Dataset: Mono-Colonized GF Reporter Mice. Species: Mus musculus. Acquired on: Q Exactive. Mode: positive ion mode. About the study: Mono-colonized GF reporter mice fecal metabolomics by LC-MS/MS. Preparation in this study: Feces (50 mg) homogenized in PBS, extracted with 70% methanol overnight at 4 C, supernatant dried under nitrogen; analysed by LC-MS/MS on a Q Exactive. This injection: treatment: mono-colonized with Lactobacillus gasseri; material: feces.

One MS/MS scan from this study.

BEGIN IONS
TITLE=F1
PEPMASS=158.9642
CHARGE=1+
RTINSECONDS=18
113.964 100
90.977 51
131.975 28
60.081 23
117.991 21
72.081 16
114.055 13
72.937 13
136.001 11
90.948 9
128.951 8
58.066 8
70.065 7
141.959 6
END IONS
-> Probably not a sample metabolite as such: iron adduct ion, FeC6H3N2+. (p = 0.89)
